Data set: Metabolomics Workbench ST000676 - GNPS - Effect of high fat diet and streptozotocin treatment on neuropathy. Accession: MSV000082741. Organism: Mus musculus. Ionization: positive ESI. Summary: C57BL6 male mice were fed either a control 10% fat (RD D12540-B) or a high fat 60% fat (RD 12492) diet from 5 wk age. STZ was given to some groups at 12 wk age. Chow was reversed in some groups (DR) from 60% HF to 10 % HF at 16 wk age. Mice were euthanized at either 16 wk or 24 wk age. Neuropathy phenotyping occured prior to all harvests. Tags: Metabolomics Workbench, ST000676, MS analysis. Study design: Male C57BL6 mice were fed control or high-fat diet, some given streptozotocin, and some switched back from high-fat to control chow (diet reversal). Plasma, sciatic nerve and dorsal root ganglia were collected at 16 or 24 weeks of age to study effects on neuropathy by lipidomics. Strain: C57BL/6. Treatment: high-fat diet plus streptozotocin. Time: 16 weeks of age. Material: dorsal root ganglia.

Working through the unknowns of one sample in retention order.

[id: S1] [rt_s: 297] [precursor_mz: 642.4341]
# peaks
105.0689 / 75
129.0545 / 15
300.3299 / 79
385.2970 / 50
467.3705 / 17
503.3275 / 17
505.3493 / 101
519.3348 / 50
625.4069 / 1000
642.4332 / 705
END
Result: Ion formula probably C38H60NO7+.
Fragment ions: 105.0689: C8H9+ | 385.2970: C22H41O5+ | 505.3493: C30H49O6+ | 519.3348: C30H47O7+ | 625.4069: C38H57O7+ (NH3 lost) | 642.4332: precursor
Chance of each structure for C38H56O7 [M+NH4]+: CCCCCCCCCCCCCCCC(=O)OCC(O)C1OC(c2ccc(C)cc2)OC2COC(c3ccc(C)cc3)OC21 (in silico): 0.10 | something else: 0.90

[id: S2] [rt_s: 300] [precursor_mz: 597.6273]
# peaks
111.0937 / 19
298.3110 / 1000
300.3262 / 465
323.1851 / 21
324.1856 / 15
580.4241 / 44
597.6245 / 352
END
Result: Candidate ion formulas, none certain: C38H81N2O2+ 0.33. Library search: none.

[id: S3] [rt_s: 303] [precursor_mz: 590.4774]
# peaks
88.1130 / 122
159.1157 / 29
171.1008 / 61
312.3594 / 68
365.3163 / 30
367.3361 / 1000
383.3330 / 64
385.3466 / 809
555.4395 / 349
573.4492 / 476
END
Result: Ion formula probably C33H68NO5S+. This scan alone may not settle the call.

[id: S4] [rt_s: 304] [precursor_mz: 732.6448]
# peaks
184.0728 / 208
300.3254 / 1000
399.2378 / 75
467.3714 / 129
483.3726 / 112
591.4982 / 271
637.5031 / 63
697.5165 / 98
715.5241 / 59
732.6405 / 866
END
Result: Candidate ion formulas, none certain: C46H86NO5+ 0.17. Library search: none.

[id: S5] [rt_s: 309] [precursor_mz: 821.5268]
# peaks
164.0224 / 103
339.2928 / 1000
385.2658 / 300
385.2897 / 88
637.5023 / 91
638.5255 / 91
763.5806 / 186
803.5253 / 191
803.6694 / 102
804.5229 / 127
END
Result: Ion formula probably C46H78O10P+. This scan alone may not settle the call.

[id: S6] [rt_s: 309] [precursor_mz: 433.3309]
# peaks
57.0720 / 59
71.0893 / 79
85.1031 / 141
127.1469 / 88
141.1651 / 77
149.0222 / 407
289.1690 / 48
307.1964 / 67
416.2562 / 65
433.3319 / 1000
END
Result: Likely formula C27H44O4 ([M+H]+, ion C27H45O4+). Likely class: Benzene and substituted derivatives. This scan alone may not settle the call.
Fragment ions: 127.1469: C9H19+ | 141.1651: C10H21+ | 149.0222: C8H5O3+ | 433.3319: precursor
Chance of each structure for C27H44O4 [M+H]+: 2-O-decyl 1-O-nonyl benzene-1,2-dicarboxylate, CCCCCCCCCCOC(=O)c1ccccc1C(=O)OCCCCCCCCC: 0.13 | something else: 0.87

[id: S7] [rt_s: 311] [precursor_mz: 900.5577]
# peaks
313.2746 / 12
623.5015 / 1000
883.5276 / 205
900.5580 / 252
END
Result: Likely formula C47H79O13P ([M+NH4]+, ion C47H83NO13P+). Likely class: Glycerophospholipids.
Fragment ions: 883.5276: C47H80O13P+ (NH3 lost) | 900.5580: precursor

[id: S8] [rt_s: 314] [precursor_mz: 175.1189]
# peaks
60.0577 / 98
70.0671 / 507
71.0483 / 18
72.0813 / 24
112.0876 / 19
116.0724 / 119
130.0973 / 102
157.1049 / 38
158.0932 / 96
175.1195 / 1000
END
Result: Composition C6H15N4O2+; not identified further. This scan alone may not settle the call.

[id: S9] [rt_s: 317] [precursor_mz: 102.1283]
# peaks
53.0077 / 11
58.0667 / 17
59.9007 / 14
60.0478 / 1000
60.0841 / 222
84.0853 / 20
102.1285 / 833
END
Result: Ion formula probably C6H16N+.

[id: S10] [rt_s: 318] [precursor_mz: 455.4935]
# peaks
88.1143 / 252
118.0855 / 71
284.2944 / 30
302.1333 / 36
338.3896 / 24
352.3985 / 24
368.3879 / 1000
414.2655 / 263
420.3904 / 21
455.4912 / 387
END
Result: By mass alone: 118.0855 C5H12NO2+. Candidate ion formulas, none certain: C29H63N2O+ 0.21. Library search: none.

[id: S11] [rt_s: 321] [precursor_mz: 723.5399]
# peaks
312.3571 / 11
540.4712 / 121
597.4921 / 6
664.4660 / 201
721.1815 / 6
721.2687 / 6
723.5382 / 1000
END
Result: Likely formula C39H77N2O6P ([M+Na]+, ion C39H77N2NaO6P+). Likely class: Sphingolipids.
Fragment ions: 664.4660: C36H68NNaO6P+ (C3H9N lost) | 723.5382: precursor

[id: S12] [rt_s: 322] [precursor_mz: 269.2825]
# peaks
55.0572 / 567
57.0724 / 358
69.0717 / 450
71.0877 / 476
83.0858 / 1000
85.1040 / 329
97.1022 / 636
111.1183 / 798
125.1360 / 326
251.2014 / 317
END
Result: Composition C18H37O+; not identified further. This scan alone may not settle the call.

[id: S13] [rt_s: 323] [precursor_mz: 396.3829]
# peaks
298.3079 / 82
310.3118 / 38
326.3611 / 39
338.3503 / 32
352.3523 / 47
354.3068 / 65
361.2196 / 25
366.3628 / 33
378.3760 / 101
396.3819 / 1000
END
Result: Ion formula probably C25H50NO2+.

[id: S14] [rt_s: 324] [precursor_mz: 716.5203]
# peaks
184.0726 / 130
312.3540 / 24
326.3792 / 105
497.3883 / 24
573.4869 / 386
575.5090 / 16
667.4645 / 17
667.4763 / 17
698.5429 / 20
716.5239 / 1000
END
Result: Ion formula probably C37H76NNaO8P+. This ion alone may not settle the call.
Fragment ions: 326.3792: C22H48N+ | 716.5239: precursor

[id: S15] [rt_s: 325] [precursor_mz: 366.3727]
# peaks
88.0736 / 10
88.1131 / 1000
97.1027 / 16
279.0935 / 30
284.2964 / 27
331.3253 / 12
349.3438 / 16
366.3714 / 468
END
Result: Tentatively N-pentylnonadec-9-enamide, CCCCCCCCCC=CCCCCCCCC(=O)NCCCCC or a related isomer (C24H47NO, [M+H]+).
Fragment ions: 88.1131: C5H14N+ | 366.3714: precursor
Chance of each structure for C24H47NO [M+H]+: N-pentylnonadec-9-enamide, CCCCCCCCCC=CCCCCCCCC(=O)NCCCCC: 0.16 | something else: 0.84

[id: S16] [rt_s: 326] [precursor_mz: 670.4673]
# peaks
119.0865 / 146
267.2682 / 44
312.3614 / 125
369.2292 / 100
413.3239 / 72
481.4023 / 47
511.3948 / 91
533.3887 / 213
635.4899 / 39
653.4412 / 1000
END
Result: Ion formula probably C40H64NO7+.
Fragment ions: 119.0865: C9H11+ | 267.2682: C18H35O+ | 312.3614: C21H46N+ | 369.2292: C20H33O6+ | 413.3239: C24H45O5+ | 481.4023: C33H53O2+ | 511.3948: C37H51O+ | 653.4412: C40H61O7+ (NH3 lost)

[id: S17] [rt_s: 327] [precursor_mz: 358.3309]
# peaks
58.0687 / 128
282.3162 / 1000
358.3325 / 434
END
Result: Ion formula probably C21H44NO3+.
Fragment ions: 282.3162: C19H40N+ (C2H4O3 lost) | 358.3325: precursor

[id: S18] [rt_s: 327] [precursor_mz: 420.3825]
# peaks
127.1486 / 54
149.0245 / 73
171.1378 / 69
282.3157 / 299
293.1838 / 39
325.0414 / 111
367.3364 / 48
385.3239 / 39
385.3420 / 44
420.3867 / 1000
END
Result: Ion formula probably C27H50NO2+. Likely class: Steroids and steroid derivatives.
Fragment ions: 127.1486: C9H19+ | 171.1378: C10H19O2+ | 282.3157: C19H40N+ | 367.3364: C27H43+ (2 H2O + NH3 lost) | 420.3867: precursor
Chance of each structure: 7alpha-Hydroxycholesterol, CC(C)CCCC(C)C1CCC2C3C(O)C=C4CC(O)CCC4(C)C3CCC12C as [M+NH4]+: 0.28 | CC(C)CCCC(C)(O)C1CCC2C3CC(O)C4CC(N)CCC4(C)C3CCC21C as [M+H]+: 0.03 | CC(C)CCCC(C)C1C(O)CC2C3CCC4CC(O)CC(N)C4(C)C3CCC21C as [M+H]+: 0.03 | something else: 0.66

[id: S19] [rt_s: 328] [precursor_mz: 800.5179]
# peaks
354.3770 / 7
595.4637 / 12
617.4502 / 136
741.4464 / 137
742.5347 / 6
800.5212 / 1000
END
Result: A weak lead: PC 36:6, C44H76NO8P, [M+Na]+.
Fragment ions: 741.4464: C41H67NaO8P+ (C3H9N lost) | 800.5212: precursor

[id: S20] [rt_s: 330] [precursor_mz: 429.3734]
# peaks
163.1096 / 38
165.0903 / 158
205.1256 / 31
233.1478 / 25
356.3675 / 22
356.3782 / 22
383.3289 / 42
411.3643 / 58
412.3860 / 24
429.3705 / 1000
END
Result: Ion formula probably C29H49O2+.
Fragment ions: 165.0903: C10H13O2+ | 383.3289: C27H43O+ (C2H6O lost) | 411.3643: C29H47O+ (H2O lost) | 429.3705: precursor

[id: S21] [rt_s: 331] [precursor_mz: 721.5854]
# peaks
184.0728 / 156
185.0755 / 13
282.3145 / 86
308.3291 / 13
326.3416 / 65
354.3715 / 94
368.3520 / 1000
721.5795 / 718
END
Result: Candidate ion formulas, none certain: C39H82N2O7P+ 0.23. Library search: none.

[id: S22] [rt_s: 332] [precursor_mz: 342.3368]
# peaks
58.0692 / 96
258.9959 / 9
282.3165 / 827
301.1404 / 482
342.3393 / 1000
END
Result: Ion formula probably C21H44NO2+.
Fragment ions: 282.3165: C19H40N+ (C2H4O2 lost) | 342.3393: precursor

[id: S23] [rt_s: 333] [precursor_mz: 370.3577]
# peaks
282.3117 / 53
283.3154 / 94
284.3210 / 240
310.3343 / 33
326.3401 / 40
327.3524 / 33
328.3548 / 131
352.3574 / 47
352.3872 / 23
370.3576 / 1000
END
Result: Ion formula probably C23H46NO2+. The selected precursor is its M+2 isotope peak.

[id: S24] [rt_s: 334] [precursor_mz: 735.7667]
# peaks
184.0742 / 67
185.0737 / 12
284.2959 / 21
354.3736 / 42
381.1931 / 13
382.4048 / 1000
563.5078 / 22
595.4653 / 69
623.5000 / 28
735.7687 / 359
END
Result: Candidate ion formulas, none certain: C48H99N2O2+ 0.26. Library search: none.

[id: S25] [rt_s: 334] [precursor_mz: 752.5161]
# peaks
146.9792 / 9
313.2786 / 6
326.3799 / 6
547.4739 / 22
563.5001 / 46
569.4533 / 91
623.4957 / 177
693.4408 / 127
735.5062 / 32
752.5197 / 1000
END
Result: Likely formula C40H76NO8P ([M+Na]+, ion C40H76NNaO8P+). Likely class: Glycerophospholipids. This scan alone may not settle the call.

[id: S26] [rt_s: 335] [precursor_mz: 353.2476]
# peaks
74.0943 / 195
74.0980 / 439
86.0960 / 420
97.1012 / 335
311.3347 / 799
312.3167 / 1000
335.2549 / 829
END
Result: By mass alone: 97.1012 C7H13+, 86.0960 C5H12N+. Possible markers: 86.0960 (leucine or isoleucine immonium). No formula scored well. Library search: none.

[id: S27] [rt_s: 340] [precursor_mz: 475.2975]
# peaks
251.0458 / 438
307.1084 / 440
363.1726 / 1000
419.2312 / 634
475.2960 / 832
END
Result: Tentatively bis(2,4-ditert-butylphenyl) hydrogen phosphate, CC(C)(C)c1ccc(OP(=O)(O)Oc2ccc(C(C)(C)C)cc2C(C)(C)C)c(C(C)(C)C)c1 (C28H43O4P, [M+H]+). Likely class: Organic phosphoric acids and derivatives.
Fragment ions: 251.0458: C12H12O4P+ | 307.1084: C16H20O4P+ | 363.1726: C20H28O4P+ | 475.2960: precursor
Chance of each structure for C28H43O4P [M+H]+: bis(2,4-ditert-butylphenyl) hydrogen phosphate, CC(C)(C)c1ccc(OP(=O)(O)Oc2ccc(C(C)(C)C)cc2C(C)(C)C)c(C(C)(C)C)c1: 0.59 | something else: 0.41

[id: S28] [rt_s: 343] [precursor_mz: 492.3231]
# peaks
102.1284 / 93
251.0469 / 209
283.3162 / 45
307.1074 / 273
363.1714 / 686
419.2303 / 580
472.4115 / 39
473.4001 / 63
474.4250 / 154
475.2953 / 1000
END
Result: Tentatively bis(2,4-ditert-butylphenyl) hydrogen phosphate, CC(C)(C)c1ccc(OP(=O)(O)Oc2ccc(C(C)(C)C)cc2C(C)(C)C)c(C(C)(C)C)c1 (C28H43O4P, [M+NH4]+). Likely class: Organic phosphoric acids and derivatives.
Fragment ions: 251.0469: C12H12O4P+ | 307.1074: C16H20O4P+ | 363.1714: C20H28O4P+ | 475.2953: C28H44O4P+ (NH3 lost)
Chance of each structure for C28H43O4P [M+NH4]+: bis(2,4-ditert-butylphenyl) hydrogen phosphate, CC(C)(C)c1ccc(OP(=O)(O)Oc2ccc(C(C)(C)C)cc2C(C)(C)C)c(C(C)(C)C)c1: 0.62 | something else: 0.38

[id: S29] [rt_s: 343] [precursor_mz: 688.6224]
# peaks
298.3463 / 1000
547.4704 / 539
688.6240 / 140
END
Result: Ion formula probably C44H82NO4+.
Fragment ions: 298.3463: C20H44N+ | 547.4704: C35H63O4+ | 688.6240: precursor

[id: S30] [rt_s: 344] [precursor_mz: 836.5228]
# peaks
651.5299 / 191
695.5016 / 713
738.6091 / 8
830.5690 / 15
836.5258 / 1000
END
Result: Ion formula probably C49H75NO8P+.

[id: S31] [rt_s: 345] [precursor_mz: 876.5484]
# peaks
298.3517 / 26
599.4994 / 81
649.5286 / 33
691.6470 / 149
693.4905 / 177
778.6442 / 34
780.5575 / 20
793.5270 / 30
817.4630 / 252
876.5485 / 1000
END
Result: Ion formula probably C50H80NNaO8P+. This scan alone may not settle the call.

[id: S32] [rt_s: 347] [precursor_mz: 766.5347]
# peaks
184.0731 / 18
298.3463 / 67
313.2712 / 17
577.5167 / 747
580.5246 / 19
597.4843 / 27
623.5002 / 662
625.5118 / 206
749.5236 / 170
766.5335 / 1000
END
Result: Ion formula probably C43H77NO8P+.
Fragment ions: 298.3463: C20H44N+ | 577.5167: C37H69O4+ | 766.5335: precursor

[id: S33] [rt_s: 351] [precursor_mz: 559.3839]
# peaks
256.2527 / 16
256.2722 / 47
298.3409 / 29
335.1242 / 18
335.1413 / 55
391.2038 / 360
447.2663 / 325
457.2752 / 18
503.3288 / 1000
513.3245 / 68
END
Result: Likely formula C34H55O4P ([M+H]+, ion C34H56O4P+).
Fragment ions: 335.1413: C18H24O4P+ | 391.2038: C22H32O4P+ | 447.2663: C26H40O4P+ | 503.3288: C30H48O4P+ (C4H8 lost)

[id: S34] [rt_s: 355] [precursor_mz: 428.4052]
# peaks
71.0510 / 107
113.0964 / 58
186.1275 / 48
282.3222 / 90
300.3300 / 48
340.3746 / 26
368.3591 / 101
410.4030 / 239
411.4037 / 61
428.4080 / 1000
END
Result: Ion formula probably C26H54NO3+. This scan alone may not settle the call.
